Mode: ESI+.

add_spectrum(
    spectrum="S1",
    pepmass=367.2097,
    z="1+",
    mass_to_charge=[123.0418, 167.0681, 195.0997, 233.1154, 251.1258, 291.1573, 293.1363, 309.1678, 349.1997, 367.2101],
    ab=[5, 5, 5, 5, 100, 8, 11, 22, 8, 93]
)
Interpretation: Likely formula C18H32O6 ([M+Na]+, ion C18H32NaO6+). Estimated probability 0.88. It comes off at 3.1 min.
Fragment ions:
m/z 123.0418 C5H8NaO2+
m/z 167.0681 C7H12NaO3+
m/z 195.0997 C9H16NaO3+
m/z 233.1154 C12H18NaO3+
m/z 251.1258 C12H20NaO4+
m/z 291.1573 C15H24NaO4+
m/z 293.1363 C14H22NaO5+
m/z 309.1678 C15H26NaO5+
m/z 349.1997 C18H30NaO5+
m/z 367.2101 C18H32NaO6+ precursor

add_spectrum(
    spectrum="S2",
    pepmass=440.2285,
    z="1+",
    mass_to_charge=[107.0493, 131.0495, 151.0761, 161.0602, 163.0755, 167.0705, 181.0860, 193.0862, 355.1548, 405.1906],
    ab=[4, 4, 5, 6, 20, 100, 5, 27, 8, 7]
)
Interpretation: [M+NH4]+ of C22H30O8; best candidate, uncertain: 5,5'-Dimethoxysecoisolariciresinol, COc1cc(CC(CO)C(CO)Cc2cc(OC)c(O)c(OC)c2)cc(OC)c1O. Class: Dibenzylbutane lignans. Estimated probability 0.54. It comes off at 3.0 min.
Candidates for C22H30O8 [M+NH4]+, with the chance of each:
0.54 5,5'-Dimethoxysecoisolariciresinol, COc1cc(CC(CO)C(CO)Cc2cc(OC)c(O)c(OC)c2)cc(OC)c1O
0.46 other
Fragment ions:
m/z 107.0493 C7H7O+
m/z 131.0495 C9H7O+
m/z 151.0761 C9H11O2+
m/z 161.0602 C10H9O2+
m/z 163.0755 C10H11O2+
m/z 167.0705 C9H11O3+
m/z 181.0860 C10H13O3+
m/z 193.0862 C11H13O3+
m/z 355.1548 C21H23O5+
m/z 405.1906 C22H29O7+

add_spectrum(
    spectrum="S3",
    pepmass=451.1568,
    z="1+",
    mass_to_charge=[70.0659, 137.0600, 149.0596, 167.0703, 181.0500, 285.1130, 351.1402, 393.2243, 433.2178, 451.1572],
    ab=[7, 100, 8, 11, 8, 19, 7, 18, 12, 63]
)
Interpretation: Ion formula probably C20H28NaO10+. This scan alone may not settle the call. Estimated probability 0.84. It comes off at 2.9 min.
Fragment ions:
m/z 137.0600 C8H9O2+
m/z 149.0596 C9H9O2+
m/z 167.0703 C9H11O3+
m/z 181.0500 C9H9O4+
m/z 285.1130 C17H17O4+
m/z 451.1572 C20H28NaO10+ precursor

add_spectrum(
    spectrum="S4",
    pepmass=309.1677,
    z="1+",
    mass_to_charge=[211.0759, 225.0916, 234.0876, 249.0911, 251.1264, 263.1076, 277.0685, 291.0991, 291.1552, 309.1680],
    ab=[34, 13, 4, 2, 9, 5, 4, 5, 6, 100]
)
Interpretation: Ion formula probably C15H26NaO5+. This scan alone may not settle the call. It comes off at 2.6 min.

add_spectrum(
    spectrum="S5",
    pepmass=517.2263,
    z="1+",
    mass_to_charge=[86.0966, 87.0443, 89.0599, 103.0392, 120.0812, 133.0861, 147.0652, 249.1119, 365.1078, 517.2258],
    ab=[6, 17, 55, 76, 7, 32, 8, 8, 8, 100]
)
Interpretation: Likely formula C22H38O12 ([M+Na]+, ion C22H38NaO12+). Estimated probability 0.74. It comes off at 2.6 min.
Fragment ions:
m/z 87.0443 C4H7O2+
m/z 89.0599 C4H9O2+
m/z 103.0392 C4H7O3+
m/z 133.0861 C6H13O3+
m/z 147.0652 C6H11O4+
m/z 249.1119 C14H17O4+
m/z 365.1078 C14H21O11+
m/z 517.2258 C22H38NaO12+ precursor

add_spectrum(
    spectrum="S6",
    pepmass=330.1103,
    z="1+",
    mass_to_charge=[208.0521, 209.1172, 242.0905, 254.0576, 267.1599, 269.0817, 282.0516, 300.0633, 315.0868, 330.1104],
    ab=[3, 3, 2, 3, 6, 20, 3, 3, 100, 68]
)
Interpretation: Reads as metal adduct ion. Estimated probability 0.59. It comes off at 2.9 min.

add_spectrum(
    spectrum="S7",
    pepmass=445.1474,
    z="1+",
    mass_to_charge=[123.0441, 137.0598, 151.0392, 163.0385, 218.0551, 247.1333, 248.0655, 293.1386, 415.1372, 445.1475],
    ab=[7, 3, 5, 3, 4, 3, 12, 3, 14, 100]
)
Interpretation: [M+Na]+ of C21H26O9; a weak lead is COc1cc(C(O)C(CO)Oc2c(OC)cc(C(=O)CCO)cc2OC)ccc1O or something close to it. Estimated probability 0.51. It comes off at 2.7 min.
Candidates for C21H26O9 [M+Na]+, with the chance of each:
0.33 COc1cc(C(O)C(CO)Oc2c(OC)cc(C(=O)CCO)cc2OC)ccc1O
0.67 other
Fragment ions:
m/z 123.0441 C7H7O2+
m/z 137.0598 C8H9O2+
m/z 151.0392 C8H7O3+
m/z 163.0385 C9H7O3+
m/z 218.0551 C10H11NaO4+•
m/z 247.1333 C15H19O3+
m/z 248.0655 C11H13NaO5+•
m/z 293.1386 C16H21O5+
m/z 415.1372 C20H24NaO8+
m/z 445.1475 C21H26NaO9+ precursor

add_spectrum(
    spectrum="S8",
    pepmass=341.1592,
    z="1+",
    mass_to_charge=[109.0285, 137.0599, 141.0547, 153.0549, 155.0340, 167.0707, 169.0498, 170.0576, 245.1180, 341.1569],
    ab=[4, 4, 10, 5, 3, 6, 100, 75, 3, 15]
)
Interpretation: Ion formula probably C17H25O7+. This ion alone may not settle the call. Estimated probability 0.70. It comes off at 3.0 min.
Fragment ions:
m/z 141.0547 C7H9O3+
m/z 153.0549 C8H9O3+
m/z 167.0707 C9H11O3+
m/z 169.0498 C8H9O4+
m/z 170.0576 C8H10O4+•
m/z 341.1569 C17H25O7+ precursor

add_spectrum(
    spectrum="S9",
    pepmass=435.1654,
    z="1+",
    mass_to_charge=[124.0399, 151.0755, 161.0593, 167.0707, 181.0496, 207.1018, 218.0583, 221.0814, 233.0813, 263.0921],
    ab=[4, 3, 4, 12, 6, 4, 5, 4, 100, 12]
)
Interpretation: [M+H]+ of C22H26O9; best candidate, uncertain: Ciwujiatone, COc1cc(C(=O)C2COC(c3cc(OC)c(O)c(OC)c3)C2CO)cc(OC)c1O. Class: Furanoid lignans. Estimated probability 0.65. It comes off at 2.6 min.
Candidates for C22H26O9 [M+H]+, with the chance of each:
0.65 Ciwujiatone, COc1cc(C(=O)C2COC(c3cc(OC)c(O)c(OC)c3)C2CO)cc(OC)c1O
0.35 other
Fragment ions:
m/z 167.0707 C9H11O3+
m/z 181.0496 C9H9O4+
m/z 207.1018 C12H15O3+
m/z 221.0814 C12H13O4+
m/z 233.0813 C13H13O4+
m/z 263.0921 C14H15O5+

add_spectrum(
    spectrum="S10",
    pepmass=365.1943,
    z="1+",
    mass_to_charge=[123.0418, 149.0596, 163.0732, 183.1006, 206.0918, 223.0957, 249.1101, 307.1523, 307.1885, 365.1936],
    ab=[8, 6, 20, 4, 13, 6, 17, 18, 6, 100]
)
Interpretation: Likely formula C18H30O6 ([M+Na]+, ion C18H30NaO6+). This scan alone may not settle the call. Estimated probability 0.72. It comes off at 3.3 min.
Fragment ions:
m/z 123.0418 C5H8NaO2+
m/z 149.0596 C9H9O2+
m/z 163.0732 C8H12NaO2+
m/z 249.1101 C12H18NaO4+
m/z 307.1523 C15H24NaO5+
m/z 307.1885 C16H28NaO4+
m/z 365.1936 C18H30NaO6+ precursor

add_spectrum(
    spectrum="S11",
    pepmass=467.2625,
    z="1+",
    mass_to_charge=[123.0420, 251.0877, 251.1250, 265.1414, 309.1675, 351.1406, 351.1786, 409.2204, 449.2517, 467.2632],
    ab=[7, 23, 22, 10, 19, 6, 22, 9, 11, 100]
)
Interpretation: Likely formula C23H40O8 ([M+Na]+, ion C23H40NaO8+). Estimated probability 0.86. It comes off at 3.3 min.
Fragment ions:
m/z 123.0420 C5H8NaO2+
m/z 251.1250 C12H20NaO4+
m/z 265.1414 C13H22NaO4+
m/z 309.1675 C15H26NaO5+
m/z 351.1406 C16H24NaO7+
m/z 351.1786 C17H28NaO6+
m/z 409.2204 C20H34NaO7+
m/z 449.2517 C23H38NaO7+
m/z 467.2632 C23H40NaO8+ precursor

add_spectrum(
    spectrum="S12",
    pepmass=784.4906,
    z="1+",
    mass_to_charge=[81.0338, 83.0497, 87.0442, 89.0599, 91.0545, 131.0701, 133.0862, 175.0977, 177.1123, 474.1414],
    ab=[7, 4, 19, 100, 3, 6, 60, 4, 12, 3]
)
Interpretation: Likely HO-PEG17-OH, OCCOCCOCCOCCOCCOCCOCCOCCOCCOCCOCCOCCOCCOCCOCCOCCOCCO (C34H70O18, [M+NH4]+). Class: Organooxygen compounds. Estimated probability 0.87. It comes off at 3.0 min.
Candidates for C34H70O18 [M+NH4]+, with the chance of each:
0.87 HO-PEG17-OH, OCCOCCOCCOCCOCCOCCOCCOCCOCCOCCOCCOCCOCCOCCOCCOCCOCCO
0.13 other
Fragment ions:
m/z 81.0338 C5H5O+
m/z 87.0442 C4H7O2+
m/z 89.0599 C4H9O2+
m/z 131.0701 C6H11O3+
m/z 133.0862 C6H13O3+
m/z 177.1123 C8H17O4+

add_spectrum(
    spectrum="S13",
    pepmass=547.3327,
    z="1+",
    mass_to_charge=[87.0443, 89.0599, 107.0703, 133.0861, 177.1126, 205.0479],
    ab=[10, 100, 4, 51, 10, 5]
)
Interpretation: [M+H]+ of C24H50O13; best candidate, uncertain: dodecaethylene glycol, OCCOCCOCCOCCOCCOCCOCCOCCOCCOCCOCCOCCO. Class: Organooxygen compounds. Estimated probability 0.60. It comes off at 2.7 min.
Candidates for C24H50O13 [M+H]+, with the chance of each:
0.60 dodecaethylene glycol, OCCOCCOCCOCCOCCOCCOCCOCCOCCOCCOCCOCCO
0.40 other
Fragment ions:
m/z 87.0443 C4H7O2+
m/z 89.0599 C4H9O2+
m/z 133.0861 C6H13O3+
m/z 177.1126 C8H17O4+

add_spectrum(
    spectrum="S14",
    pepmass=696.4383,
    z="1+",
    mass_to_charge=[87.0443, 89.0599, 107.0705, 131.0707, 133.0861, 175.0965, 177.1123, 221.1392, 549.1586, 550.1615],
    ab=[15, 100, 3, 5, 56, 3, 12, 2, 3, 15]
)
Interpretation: Likely HO-PEG15-OH, OCCOCCOCCOCCOCCOCCOCCOCCOCCOCCOCCOCCOCCOCCOCCO (C30H62O16, [M+NH4]+). Class: Organooxygen compounds. Estimated probability 0.88. It comes off at 2.9 min.
Candidates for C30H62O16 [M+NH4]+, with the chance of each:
0.88 HO-PEG15-OH, OCCOCCOCCOCCOCCOCCOCCOCCOCCOCCOCCOCCOCCOCCOCCO
0.12 other
Fragment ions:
m/z 87.0443 C4H7O2+
m/z 89.0599 C4H9O2+
m/z 131.0707 C6H11O3+
m/z 133.0861 C6H13O3+
m/z 177.1123 C8H17O4+

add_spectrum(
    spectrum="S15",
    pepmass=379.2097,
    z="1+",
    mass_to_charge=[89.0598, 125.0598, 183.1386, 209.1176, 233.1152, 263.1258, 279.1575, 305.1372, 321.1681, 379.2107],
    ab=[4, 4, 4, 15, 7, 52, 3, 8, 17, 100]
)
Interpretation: Ion formula probably C19H32NaO6+. This scan alone may not settle the call. Estimated probability 0.80. It comes off at 3.3 min.
Fragment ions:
m/z 89.0598 C4H9O2+
m/z 125.0598 C7H9O2+
m/z 183.1386 C11H19O2+
m/z 209.1176 C12H17O3+
m/z 233.1152 C12H18NaO3+
m/z 263.1258 C13H20NaO4+
m/z 279.1575 C14H24NaO4+
m/z 305.1372 C15H22NaO5+
m/z 321.1681 C16H26NaO5+
m/z 379.2107 C19H32NaO6+ precursor

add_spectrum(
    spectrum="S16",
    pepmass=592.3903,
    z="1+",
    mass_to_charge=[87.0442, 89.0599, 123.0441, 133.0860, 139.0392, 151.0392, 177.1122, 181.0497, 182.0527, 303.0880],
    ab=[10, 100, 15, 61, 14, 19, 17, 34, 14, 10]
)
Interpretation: Likely formula C26H54O13 ([M+NH4]+, ion C26H58NO13+). Class: Organooxygen compounds. Estimated probability 0.81. It comes off at 2.7 min.
Candidates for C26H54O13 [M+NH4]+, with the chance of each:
0.30 CCOCCOCCOCCOCCOCCOCCOCCOCCOCCOCCOCCOCCO
0.14 OCCOCCOCCOCCOCCOCCCCOCCOCCOCCOCCOCCOCCO
0.56 other
Fragment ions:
m/z 87.0442 C4H7O2+
m/z 89.0599 C4H9O2+
m/z 123.0441 C7H7O2+
m/z 133.0860 C6H13O3+
m/z 139.0392 C7H7O3+
m/z 151.0392 C8H7O3+
m/z 177.1122 C8H17O4+
m/z 181.0497 C9H9O4+

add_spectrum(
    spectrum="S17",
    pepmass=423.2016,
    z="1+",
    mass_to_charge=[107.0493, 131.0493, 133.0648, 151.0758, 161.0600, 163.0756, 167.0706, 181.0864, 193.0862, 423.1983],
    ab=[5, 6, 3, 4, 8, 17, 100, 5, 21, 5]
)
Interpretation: [M+H]+ of C22H30O8; best candidate, uncertain: 5,5'-Dimethoxysecoisolariciresinol, COc1cc(CC(CO)C(CO)Cc2cc(OC)c(O)c(OC)c2)cc(OC)c1O. Class: Dibenzylbutane lignans. Estimated probability 0.56. It comes off at 2.9 min.
Candidates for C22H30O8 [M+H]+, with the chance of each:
0.56 5,5'-Dimethoxysecoisolariciresinol, COc1cc(CC(CO)C(CO)Cc2cc(OC)c(O)c(OC)c2)cc(OC)c1O
0.04 COc1cc(CC(O)C(O)CC(O)CCc2cc(OC)c(O)c(OC)c2)ccc1O
0.40 other
Fragment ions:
m/z 107.0493 C7H7O+
m/z 131.0493 C9H7O+
m/z 161.0600 C10H9O2+
m/z 163.0756 C10H11O2+
m/z 167.0706 C9H11O3+
m/z 181.0864 C10H13O3+
m/z 193.0862 C11H13O3+
m/z 423.1983 C22H31O8+ precursor

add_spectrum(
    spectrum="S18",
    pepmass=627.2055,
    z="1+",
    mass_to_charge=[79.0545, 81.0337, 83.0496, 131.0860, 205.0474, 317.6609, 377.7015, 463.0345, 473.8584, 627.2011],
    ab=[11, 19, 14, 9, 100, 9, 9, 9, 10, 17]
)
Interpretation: Small ions: 131.0860 C10H11+, 83.0496 C5H7O+, 81.0337 C5H5O+, 79.0545 C6H7+. Candidate ion formulas, none certain: C30H36NaO13+, score 0.20. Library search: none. It comes off at 3.2 min.

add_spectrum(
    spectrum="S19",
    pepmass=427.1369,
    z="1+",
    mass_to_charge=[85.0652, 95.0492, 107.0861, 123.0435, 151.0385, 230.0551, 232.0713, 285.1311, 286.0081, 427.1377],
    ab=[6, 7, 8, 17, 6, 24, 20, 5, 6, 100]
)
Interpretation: Ion formula probably C21H24NaO8+. Estimated probability 0.76. It comes off at 3.2 min.
Candidates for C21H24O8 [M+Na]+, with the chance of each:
0.09 COc1cc(C(OC(C)=O)C(COC(C)=O)Oc2ccccc2OC)ccc1O
0.08 COc1ccc(C(OC(C)=O)C(COC(C)=O)Oc2ccccc2OC)cc1O (in silico)
0.07 armaosigenin, COc1cc(C(O)C(CO)Oc2c(OC)cc(C=CC=O)cc2OC)ccc1O
0.03 COc1cc(C(OC(C)=O)C(CO)Oc2ccccc2OC)ccc1OC(C)=O (in silico)
0.73 other
Fragment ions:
m/z 85.0652 C5H9O+
m/z 95.0492 C6H7O+
m/z 107.0861 C8H11+
m/z 123.0435 C7H7O2+
m/z 151.0385 C8H7O3+
m/z 230.0551 C11H11NaO4+•
m/z 232.0713 C11H13NaO4+•
m/z 286.0081 C12H7NaO7+•
m/z 427.1377 C21H24NaO8+ precursor

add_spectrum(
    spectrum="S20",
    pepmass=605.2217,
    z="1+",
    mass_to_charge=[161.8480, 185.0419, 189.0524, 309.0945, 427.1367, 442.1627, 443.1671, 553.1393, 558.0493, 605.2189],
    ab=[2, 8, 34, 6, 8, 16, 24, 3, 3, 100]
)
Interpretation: [M+Na]+ of C28H38O13; a weak lead is Tortoside B (Manglieside E), COc1cc(C2OCC(Cc3cc(OC)c(OC4OC(CO)C(O)C(O)C4O)c(OC)c3)C2CO)cc(OC)c1O or something close to it. Estimated probability 0.51. It comes off at 2.7 min.
Candidates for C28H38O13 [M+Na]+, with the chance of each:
0.19 Tortoside B (Manglieside E), COc1cc(C2OCC(Cc3cc(OC)c(OC4OC(CO)C(O)C(O)C4O)c(OC)c3)C2CO)cc(OC)c1O
0.15 5,5'-Dimethoxylariciresinol 4-O-glucoside, COc1cc(CC2COC(c3cc(OC)c(OC4OC(CO)C(O)C(O)C4O)c(OC)c3)C2CO)cc(OC)c1O
0.07 COc1cc(C2CC(CO)C(Cc3cc(OC)c(OC4OC(CO)C(O)C(O)C4O)c(OC)c3)O2)cc(OC)c1O
0.59 other
Fragment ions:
m/z 185.0419 C6H10NaO5+
m/z 189.0524 C9H10NaO3+
m/z 309.0945 C13H18NaO7+
m/z 427.1367 C21H24NaO8+
m/z 443.1671 C22H28NaO8+
m/z 605.2189 C28H38NaO13+ precursor

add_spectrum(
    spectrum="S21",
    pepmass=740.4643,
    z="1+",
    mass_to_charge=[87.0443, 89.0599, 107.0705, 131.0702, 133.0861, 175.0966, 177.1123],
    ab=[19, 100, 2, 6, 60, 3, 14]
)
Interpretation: Likely HO-PEG16-OH, OCCOCCOCCOCCOCCOCCOCCOCCOCCOCCOCCOCCOCCOCCOCCOCCO (C32H66O17, [M+NH4]+). Class: Organooxygen compounds. Estimated probability 0.84. It comes off at 2.9 min.
Candidates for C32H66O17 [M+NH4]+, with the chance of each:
0.84 HO-PEG16-OH, OCCOCCOCCOCCOCCOCCOCCOCCOCCOCCOCCOCCOCCOCCOCCOCCO
0.16 other
Fragment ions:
m/z 87.0443 C4H7O2+
m/z 89.0599 C4H9O2+
m/z 131.0702 C6H11O3+
m/z 133.0861 C6H13O3+
m/z 177.1123 C8H17O4+

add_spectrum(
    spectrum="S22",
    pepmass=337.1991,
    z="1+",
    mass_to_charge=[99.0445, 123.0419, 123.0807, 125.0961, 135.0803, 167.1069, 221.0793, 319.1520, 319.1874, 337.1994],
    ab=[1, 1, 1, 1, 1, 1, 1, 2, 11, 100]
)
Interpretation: Ion formula probably C17H30NaO5+. Estimated probability 0.68. It comes off at 3.0 min.
Fragment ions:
m/z 99.0445 C5H7O2+
m/z 123.0419 C5H8NaO2+
m/z 123.0807 C8H11O+
m/z 125.0961 C8H13O+
m/z 135.0803 C9H11O+
m/z 167.1069 C10H15O2+
m/z 221.0793 C10H14NaO4+
m/z 319.1874 C17H28NaO4+
m/z 337.1994 C17H30NaO5+ precursor

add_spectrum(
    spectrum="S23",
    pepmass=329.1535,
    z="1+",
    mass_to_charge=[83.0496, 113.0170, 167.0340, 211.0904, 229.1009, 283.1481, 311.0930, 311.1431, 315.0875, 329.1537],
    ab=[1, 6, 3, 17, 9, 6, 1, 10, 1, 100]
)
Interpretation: Likely formula C15H24N2O4S ([M+H]+, ion C15H25N2O4S+). Estimated probability 0.76. It comes off at 2.9 min.
Fragment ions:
m/z 83.0496 C5H7O+
m/z 113.0170 C4H5N2S+
m/z 167.0340 C8H7O4+
m/z 211.0904 C10H15N2OS+
m/z 229.1009 C10H17N2O2S+
m/z 283.1481 C14H23N2O2S+
m/z 311.1431 C15H23N2O3S+
m/z 329.1537 C15H25N2O4S+ precursor

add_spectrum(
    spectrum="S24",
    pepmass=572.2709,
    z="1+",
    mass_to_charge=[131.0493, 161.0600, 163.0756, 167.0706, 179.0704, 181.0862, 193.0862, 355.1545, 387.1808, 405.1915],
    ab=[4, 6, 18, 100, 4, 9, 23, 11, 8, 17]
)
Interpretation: [M+NH4]+ of C27H38O12; a weak lead is Ssioriside, COc1cc(CC(CO)C(COC2OCC(O)C(O)C2O)Cc2cc(OC)c(O)c(OC)c2)cc(OC)c1O or something close to it. Class: Lignan glycosides. Estimated probability 0.69. It comes off at 2.9 min.
Candidates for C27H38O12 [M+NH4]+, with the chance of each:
0.69 Ssioriside, COc1cc(CC(CO)C(COC2OCC(O)C(O)C2O)Cc2cc(OC)c(O)c(OC)c2)cc(OC)c1O
0.31 other
Fragment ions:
m/z 131.0493 C9H7O+
m/z 161.0600 C10H9O2+
m/z 163.0756 C10H11O2+
m/z 167.0706 C9H11O3+
m/z 179.0704 C10H11O3+
m/z 181.0862 C10H13O3+
m/z 193.0862 C11H13O3+
m/z 405.1915 C22H29O7+

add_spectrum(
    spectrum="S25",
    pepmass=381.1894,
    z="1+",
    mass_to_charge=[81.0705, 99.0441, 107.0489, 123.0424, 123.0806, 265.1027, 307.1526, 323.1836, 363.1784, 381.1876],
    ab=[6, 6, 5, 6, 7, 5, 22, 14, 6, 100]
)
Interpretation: Likely formula C18H30O7 ([M+Na]+, ion C18H30NaO7+). This scan alone may not settle the call. Estimated probability 0.86. It comes off at 3.0 min.
Fragment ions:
m/z 81.0705 C6H9+
m/z 99.0441 C5H7O2+
m/z 107.0489 C7H7O+
m/z 123.0424 C5H8NaO2+
m/z 123.0806 C8H11O+
m/z 307.1526 C15H24NaO5+
m/z 323.1836 C16H28NaO5+
m/z 363.1784 C18H28NaO6+
m/z 381.1876 C18H30NaO7+ precursor

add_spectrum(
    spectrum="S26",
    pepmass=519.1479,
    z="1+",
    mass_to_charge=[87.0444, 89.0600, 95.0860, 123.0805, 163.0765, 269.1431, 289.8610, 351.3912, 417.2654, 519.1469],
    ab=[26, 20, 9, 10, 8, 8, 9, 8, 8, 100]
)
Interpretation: Ion formula probably C23H28NaO12+. Estimated probability 0.74. It comes off at 3.1 min.
Fragment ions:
m/z 87.0444 C4H7O2+
m/z 89.0600 C4H9O2+
m/z 95.0860 C7H11+
m/z 123.0805 C8H11O+
m/z 163.0765 C10H11O2+
m/z 519.1469 C23H28NaO12+ precursor

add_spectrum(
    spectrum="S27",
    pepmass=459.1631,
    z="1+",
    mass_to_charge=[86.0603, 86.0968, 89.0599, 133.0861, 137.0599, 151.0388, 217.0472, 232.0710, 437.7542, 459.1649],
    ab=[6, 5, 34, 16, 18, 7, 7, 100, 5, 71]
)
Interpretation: [M+Na]+ of C22H28O9; best candidate, uncertain: COc1cc(C(O)C(CO)Oc2c(OC)cc(C=CCO)cc2OC)cc(OC)c1O. Estimated probability 0.50. It comes off at 3.0 min.
Candidates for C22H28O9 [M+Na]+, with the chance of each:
0.50 COc1cc(C(O)C(CO)Oc2c(OC)cc(C=CCO)cc2OC)cc(OC)c1O
0.50 other
Fragment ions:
m/z 89.0599 C4H9O2+
m/z 133.0861 C6H13O3+
m/z 137.0599 C8H9O2+
m/z 151.0388 C8H7O3+
m/z 217.0472 C10H10NaO4+
m/z 232.0710 C11H13NaO4+•
m/z 459.1649 C22H28NaO9+ precursor

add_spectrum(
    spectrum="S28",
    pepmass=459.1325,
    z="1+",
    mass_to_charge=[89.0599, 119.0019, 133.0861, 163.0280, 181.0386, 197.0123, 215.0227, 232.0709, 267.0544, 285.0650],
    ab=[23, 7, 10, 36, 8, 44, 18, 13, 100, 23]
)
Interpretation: Small ions: 133.0861 C6H13O3+, 89.0599 C4H9O2+. Commonly read as 89.0599 (polyethylene glycol unit), though other structures fit. No confident formula. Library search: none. It comes off at 3.1 min.

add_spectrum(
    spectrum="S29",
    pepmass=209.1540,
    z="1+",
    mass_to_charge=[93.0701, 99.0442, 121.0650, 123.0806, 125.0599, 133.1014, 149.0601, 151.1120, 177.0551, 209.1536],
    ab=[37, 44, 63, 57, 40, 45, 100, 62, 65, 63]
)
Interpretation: Likely formula C13H20O2 ([M+H]+, ion C13H21O2+). Estimated probability 0.91. It comes off at 3.3 min.
Fragment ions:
m/z 93.0701 C7H9+
m/z 99.0442 C5H7O2+
m/z 121.0650 C8H9O+
m/z 123.0806 C8H11O+
m/z 125.0599 C7H9O2+
m/z 133.1014 C10H13+
m/z 151.1120 C10H15O+
m/z 209.1536 C13H21O2+ precursor

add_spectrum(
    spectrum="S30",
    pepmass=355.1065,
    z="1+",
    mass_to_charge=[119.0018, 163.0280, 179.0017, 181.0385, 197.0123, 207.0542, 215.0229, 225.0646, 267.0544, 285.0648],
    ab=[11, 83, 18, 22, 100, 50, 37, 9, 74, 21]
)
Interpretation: Reads as metal adduct ion. Estimated probability 0.88. It comes off at 3.1 min.

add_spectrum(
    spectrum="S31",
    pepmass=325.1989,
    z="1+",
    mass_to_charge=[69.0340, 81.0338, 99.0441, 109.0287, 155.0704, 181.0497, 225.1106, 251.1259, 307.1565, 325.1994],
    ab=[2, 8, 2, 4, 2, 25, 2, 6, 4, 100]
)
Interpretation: Ion formula probably C16H30NaO5+. This scan alone may not settle the call. It comes off at 2.6 min.

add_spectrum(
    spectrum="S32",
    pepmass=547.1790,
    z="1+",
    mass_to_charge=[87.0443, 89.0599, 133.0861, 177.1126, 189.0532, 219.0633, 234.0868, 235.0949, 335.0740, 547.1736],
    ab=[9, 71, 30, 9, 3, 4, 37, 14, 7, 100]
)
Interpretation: Candidate ion formulas, none certain: C25H32NaO12+, score 0.74. If right, neutral C25H32O12, [M+Na]+. Assuming C25H32NaO12+: assigned ions: 335.0740 C14H16NaO8+, 235.0949 C11H16NaO4+, 219.0633 C10H12NaO4+, 189.0532 C9H10NaO3+, 177.1126 C8H17O4+, 133.0861 C6H13O3+, 89.0599 C4H9O2+, 87.0443 C4H7O2+. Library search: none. It comes off at 2.9 min.

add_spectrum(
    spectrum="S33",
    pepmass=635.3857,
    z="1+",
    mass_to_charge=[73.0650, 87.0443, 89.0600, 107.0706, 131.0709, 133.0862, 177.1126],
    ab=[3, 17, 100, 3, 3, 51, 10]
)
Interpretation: Likely HO-PEG14-OH, OCCOCCOCCOCCOCCOCCOCCOCCOCCOCCOCCOCCOCCOCCO (C28H58O15, [M+H]+). Class: Organooxygen compounds. Estimated probability 0.83. It comes off at 2.9 min.
Candidates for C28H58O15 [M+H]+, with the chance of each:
0.83 HO-PEG14-OH, OCCOCCOCCOCCOCCOCCOCCOCCOCCOCCOCCOCCOCCOCCO
0.17 other
Fragment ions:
m/z 87.0443 C4H7O2+
m/z 89.0600 C4H9O2+
m/z 133.0862 C6H13O3+
m/z 177.1126 C8H17O4+

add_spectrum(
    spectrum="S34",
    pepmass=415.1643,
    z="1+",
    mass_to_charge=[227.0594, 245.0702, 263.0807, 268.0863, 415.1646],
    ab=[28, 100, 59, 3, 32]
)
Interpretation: No confident formula. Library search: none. It comes off at 2.9 min.

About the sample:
Species: Homo sapiens
Instrument: Q Exactive
Method: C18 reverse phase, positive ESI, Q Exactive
Clinical group: Staphylococcus aureus device infection
Treatment: bacteriophage therapy with antibiotics
Material: skin swab
Extract: ethanol-water (1:1)
Time: day 19
Title: Bacteriophage
Tags: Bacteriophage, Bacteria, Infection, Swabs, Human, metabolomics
